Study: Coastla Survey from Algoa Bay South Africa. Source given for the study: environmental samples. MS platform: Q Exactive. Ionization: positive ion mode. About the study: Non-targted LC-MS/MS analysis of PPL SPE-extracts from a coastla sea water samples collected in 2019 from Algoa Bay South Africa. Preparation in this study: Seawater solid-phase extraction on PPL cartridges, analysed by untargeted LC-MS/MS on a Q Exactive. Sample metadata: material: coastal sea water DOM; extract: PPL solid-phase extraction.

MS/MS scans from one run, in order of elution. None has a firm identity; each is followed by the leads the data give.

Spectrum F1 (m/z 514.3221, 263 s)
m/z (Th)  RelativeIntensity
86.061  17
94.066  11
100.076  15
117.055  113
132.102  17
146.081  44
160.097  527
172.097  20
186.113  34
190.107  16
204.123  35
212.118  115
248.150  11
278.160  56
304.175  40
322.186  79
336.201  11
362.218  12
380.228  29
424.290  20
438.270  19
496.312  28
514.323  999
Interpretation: Likely formula C23H47NO11 ([M+H]+, ion C23H48NO11+).
Peaks:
514.323 = C23H48NO11+ precursor
496.312 = C23H46NO10+
380.228 = C17H34NO8+
322.186 = C14H28NO7+
278.160 = C12H24NO6+
204.123 = C9H18NO4+
186.113 = C9H16NO3+
160.097 = C7H14NO3+
146.081 = C6H12NO3+
117.055 = C5H9O3+

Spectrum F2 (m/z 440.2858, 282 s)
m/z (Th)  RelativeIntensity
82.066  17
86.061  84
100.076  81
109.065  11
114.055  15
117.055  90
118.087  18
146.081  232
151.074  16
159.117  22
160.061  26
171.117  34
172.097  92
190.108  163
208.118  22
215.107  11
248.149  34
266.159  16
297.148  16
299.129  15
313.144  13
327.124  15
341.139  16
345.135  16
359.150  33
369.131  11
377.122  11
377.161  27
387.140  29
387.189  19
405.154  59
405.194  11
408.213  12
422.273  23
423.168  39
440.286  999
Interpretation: Formula candidates: C20H42NO9+, score 0.79. Under C20H42NO9+: peaks explained: 266.159 C11H24NO6+, 248.149 C11H22NO5+, 215.107 C14H15O2+, 208.118 C8H18NO5+, 190.108 C8H16NO4+, 172.097 C8H14NO3+, 171.117 C13H15+, 160.061 C6H10NO4+, 159.117 C12H15+, 146.081 C6H12NO3+, 118.087 C5H12NO2+, 117.055 C5H9O3+, 114.055 C5H8NO2+, 109.065 C7H9O+, 100.076 C5H10NO+, 86.061 C4H8NO+, 82.066 C5H8N+.

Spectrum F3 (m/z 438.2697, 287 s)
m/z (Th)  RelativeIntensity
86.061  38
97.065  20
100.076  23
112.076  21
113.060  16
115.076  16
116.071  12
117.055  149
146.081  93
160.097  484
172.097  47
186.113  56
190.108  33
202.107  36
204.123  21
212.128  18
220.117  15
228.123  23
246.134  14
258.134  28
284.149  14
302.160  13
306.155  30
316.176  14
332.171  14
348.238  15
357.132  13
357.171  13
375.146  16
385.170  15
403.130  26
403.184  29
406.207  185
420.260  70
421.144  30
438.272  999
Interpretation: Losses from the precursor: H2O to 420.260. Fragments with one fitting formula: 172.097 C8H14NO3+, 160.097 C7H14NO3+, 146.081 C6H12NO3+, 117.055 C5H9O3+, 86.061 C4H8NO+.

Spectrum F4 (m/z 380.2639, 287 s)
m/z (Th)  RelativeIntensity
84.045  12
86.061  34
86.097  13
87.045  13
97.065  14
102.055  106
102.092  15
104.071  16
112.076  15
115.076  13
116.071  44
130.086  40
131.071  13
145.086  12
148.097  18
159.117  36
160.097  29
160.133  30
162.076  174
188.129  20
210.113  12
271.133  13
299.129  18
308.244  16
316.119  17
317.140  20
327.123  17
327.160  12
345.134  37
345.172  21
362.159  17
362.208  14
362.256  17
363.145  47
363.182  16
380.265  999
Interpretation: Best ion formula, uncertain: C18H38NO7+. This scan alone may not settle the call.
Peaks:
380.265 = C18H38NO7+ precursor
308.244 = C15H34NO5+
188.129 = C9H18NO3+
162.076 = C6H12NO4+
160.133 = C8H18NO2+
160.097 = C7H14NO3+
159.117 = C12H15+
148.097 = C6H14NO3+
145.086 = C7H13O3+
131.071 = C6H11O3+
130.086 = C6H12NO2+
116.071 = C5H10NO2+
115.076 = C6H11O2+
112.076 = C6H10NO+
104.071 = C4H10NO2+
102.092 = C5H12NO+
102.055 = C4H8NO2+
97.065 = C6H9O+
87.045 = C4H7O2+
86.097 = C5H12N+
86.061 = C4H8NO+
84.045 = C4H6NO+

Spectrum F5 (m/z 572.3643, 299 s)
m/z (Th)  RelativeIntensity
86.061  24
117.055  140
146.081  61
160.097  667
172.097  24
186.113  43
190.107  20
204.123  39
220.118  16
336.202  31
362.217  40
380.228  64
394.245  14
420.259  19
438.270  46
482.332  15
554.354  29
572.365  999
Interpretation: Formula candidates: C26H54NO12+, score 0.88. Under C26H54NO12+: peaks explained: 554.354 C26H52NO11+, 438.270 C20H40NO9+, 380.228 C17H34NO8+, 336.202 C15H30NO7+, 204.123 C9H18NO4+, 186.113 C9H16NO3+, 160.097 C7H14NO3+, 146.081 C6H12NO3+, 117.055 C5H9O3+.

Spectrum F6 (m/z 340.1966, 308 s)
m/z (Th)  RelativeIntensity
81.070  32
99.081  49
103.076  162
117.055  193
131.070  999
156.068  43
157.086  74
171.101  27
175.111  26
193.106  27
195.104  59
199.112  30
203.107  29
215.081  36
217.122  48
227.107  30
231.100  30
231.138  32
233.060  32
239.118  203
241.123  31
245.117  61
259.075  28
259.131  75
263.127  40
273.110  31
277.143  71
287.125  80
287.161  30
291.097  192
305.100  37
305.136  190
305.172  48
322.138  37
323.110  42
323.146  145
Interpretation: Likely formula C14H26O8 ([M+NH4]+, ion C14H30NO8+). This scan alone may not settle the call.
Chance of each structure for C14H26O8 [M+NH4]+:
COC(=O)CCOCCOCCOCCOCCC(=O)OC (0.13)
CCOC(=O)COCCOCCOCCOCC(=O)OCC (0.10)
COC(=O)CCOCCOCCOCCOCCOC(C)=O (0.03)
none of these (0.74)
Peaks:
157.086 = C8H13O3+
131.070 = C6H11O3+
117.055 = C5H9O3+
103.076 = C5H11O2+
99.081 = C6H11O+

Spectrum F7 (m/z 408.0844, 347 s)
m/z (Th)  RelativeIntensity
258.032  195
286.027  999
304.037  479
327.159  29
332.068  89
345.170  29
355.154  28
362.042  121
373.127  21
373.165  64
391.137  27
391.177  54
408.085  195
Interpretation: Tentatively CCOC(=O)c1c(COCC(=O)O)nc(C)c(C(=O)O)c1-c1ccccc1Cl or a related isomer (C19H18ClNO7, [M+H]+). Likely class: Benzene and substituted derivatives.
Chance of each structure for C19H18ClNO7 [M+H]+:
CCOC(=O)c1c(COCC(=O)O)nc(C)c(C(=O)O)c1-c1ccccc1Cl (0.41)
none of these (0.59)
Peaks:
408.085 = C19H19ClNO7+ precursor
362.042 = C17H13ClNO6+
332.068 = C17H15ClNO4+
304.037 = C15H11ClNO4+
286.027 = C15H9ClNO3+
258.032 = C14H9ClNO2+

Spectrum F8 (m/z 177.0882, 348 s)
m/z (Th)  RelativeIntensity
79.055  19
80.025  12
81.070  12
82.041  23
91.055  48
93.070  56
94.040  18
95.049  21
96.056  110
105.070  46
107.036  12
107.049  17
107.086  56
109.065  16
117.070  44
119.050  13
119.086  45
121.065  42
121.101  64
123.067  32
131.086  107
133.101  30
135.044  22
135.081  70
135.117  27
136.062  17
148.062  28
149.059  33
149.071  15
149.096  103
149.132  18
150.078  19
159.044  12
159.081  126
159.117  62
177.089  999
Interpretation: Losses from the precursor: HCN to 150.078. Fragments with one fitting formula: 150.078 C6H8N5+, 148.062 C6H6N5+, 136.062 C5H6N5+, 135.081 C9H11O+, 123.067 C5H7N4+, 121.101 C9H13+, 121.065 C8H9O+, 109.065 C7H9O+, 107.086 C8H11+, 107.049 C7H7O+, 107.036 C4H3N4+, 105.070 C8H9+, 96.056 C4H6N3+, 95.049 C6H7O+, 94.040 C4H4N3+, 93.070 C7H9+, 82.041 C3H4N3+, 81.070 C6H9+, 79.055 C6H7+.

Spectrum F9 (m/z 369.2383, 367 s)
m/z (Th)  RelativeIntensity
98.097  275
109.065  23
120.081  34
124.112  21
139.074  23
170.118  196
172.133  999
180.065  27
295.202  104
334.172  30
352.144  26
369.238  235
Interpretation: Likely Perindopril, CCCC(NC(C)C(=O)N1C(C(=O)O)CC2CCCCC21)C(=O)OCC or a close isomer (C19H32N2O5, [M+H]+).
Chance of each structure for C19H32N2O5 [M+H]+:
Perindopril, CCCC(NC(C)C(=O)N1C(C(=O)O)CC2CCCCC21)C(=O)OCC (0.71)
CCCC(N)(C(=O)OCC)C(C)C(=O)N1C(C(=O)O)CC2CCCCC21 (0.08)
CCCC(C(=O)OCC)N(C(=O)C1CC2CCCCC2N1)C(C)C(=O)O (0.05)
CCCC(NC(C)C(=O)OC(=O)C1CC2CCCCC2N1)C(=O)OCC (0.04)
none of these (0.12)
Peaks:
369.238 = C19H33N2O5+ precursor
295.202 = C16H27N2O3+
172.133 = C9H18NO2+
170.118 = C9H16NO2+
98.097 = C6H12N+

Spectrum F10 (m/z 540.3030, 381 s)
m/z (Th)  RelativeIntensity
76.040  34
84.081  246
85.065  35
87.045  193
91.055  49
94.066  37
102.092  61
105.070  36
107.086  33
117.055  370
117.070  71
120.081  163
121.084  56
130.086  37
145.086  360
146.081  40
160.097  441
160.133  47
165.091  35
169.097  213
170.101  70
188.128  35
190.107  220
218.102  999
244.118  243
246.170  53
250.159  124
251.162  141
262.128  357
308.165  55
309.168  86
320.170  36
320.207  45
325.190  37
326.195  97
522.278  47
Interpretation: Fragments with one fitting formula: 169.097 C8H13N2O2+, 160.097 C7H14NO3+, 145.086 C7H13O3+, 120.081 C8H10N+, 117.055 C5H9O3+, 102.092 C5H12NO+, 87.045 C4H7O2+, 84.081 C5H10N+. Commonly read as 120.081 (phenylalanine immonium), 84.081 (lysine or pipecolate immonium), though other structures fit.

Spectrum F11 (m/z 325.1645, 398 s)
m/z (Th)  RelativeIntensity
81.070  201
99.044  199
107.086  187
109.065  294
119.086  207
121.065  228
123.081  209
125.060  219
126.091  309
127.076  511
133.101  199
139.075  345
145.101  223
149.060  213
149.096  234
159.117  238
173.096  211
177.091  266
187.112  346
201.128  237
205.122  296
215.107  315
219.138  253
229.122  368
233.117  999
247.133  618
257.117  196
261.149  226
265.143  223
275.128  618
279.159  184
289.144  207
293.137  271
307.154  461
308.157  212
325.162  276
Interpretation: Likely formula C17H24O6 ([M+H]+, ion C17H25O6+).
Peaks:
325.162 = C17H25O6+ precursor
307.154 = C17H23O5+
289.144 = C17H21O4+
279.159 = C16H23O4+
275.128 = C16H19O4+
261.149 = C16H21O3+
257.117 = C16H17O3+
247.133 = C15H19O3+
233.117 = C14H17O3+
229.122 = C15H17O2+
219.138 = C14H19O2+
215.107 = C14H15O2+
205.122 = C13H17O2+
201.128 = C14H17O+
187.112 = C13H15O+
177.091 = C11H13O2+
173.096 = C12H13O+
159.117 = C12H15+
149.096 = C10H13O+
149.060 = C9H9O2+
145.101 = C11H13+
139.075 = C8H11O2+
133.101 = C10H13+
127.076 = C7H11O2+
125.060 = C7H9O2+
123.081 = C8H11O+
121.065 = C8H9O+
119.086 = C9H11+
109.065 = C7H9O+
107.086 = C8H11+
99.044 = C5H7O2+
81.070 = C6H9+

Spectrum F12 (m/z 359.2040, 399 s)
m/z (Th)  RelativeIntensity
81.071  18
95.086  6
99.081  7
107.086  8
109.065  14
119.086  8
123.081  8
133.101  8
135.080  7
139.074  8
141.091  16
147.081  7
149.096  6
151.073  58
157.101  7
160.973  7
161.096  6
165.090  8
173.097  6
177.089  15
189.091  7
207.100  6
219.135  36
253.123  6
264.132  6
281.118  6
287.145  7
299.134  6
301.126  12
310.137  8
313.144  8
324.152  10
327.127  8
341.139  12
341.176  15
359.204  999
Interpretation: Best ion formula, uncertain: C22H31O2S+. This scan alone may not settle the call.

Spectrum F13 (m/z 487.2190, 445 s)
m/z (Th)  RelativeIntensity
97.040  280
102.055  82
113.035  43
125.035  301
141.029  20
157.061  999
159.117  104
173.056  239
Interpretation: Formula candidates: C24H31N4O7+, score 0.18. Fragments with one fitting formula: 173.056 C6H9N2O4+, 159.117 C12H15+, 157.061 C6H9N2O3+, 125.035 C5H5N2O2+, 102.055 C4H8NO2+, 97.040 C4H5N2O+.

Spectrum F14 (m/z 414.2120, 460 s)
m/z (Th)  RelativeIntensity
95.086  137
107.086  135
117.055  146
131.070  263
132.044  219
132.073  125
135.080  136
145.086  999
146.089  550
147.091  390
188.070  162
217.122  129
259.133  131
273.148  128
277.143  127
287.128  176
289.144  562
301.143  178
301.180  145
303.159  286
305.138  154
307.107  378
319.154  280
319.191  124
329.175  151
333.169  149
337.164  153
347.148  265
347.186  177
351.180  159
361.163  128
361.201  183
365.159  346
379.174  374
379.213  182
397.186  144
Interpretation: Best ion formula, uncertain: C20H32NO8+.
Peaks:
397.186 = C20H29O8+
351.180 = C19H27O6+
337.164 = C18H25O6+
319.191 = C19H27O4+
319.154 = C18H23O5+
305.138 = C17H21O5+
303.159 = C18H23O4+
301.180 = C19H25O3+
301.143 = C18H21O4+
289.144 = C17H21O4+
287.128 = C17H19O4+
277.143 = C16H21O4+
273.148 = C17H21O3+
217.122 = C14H17O2+
188.070 = C11H10NO2+
145.086 = C7H13O3+
135.080 = C9H11O+
131.070 = C6H11O3+
117.055 = C5H9O3+
107.086 = C8H11+
95.086 = C7H11+

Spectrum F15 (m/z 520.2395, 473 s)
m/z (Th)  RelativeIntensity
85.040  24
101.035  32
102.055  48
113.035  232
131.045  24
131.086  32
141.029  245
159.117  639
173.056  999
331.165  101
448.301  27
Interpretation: Fragments with one fitting formula: 173.056 C6H9N2O4+, 159.117 C12H15+, 141.029 C5H5N2O3+, 113.035 C4H5N2O2+.
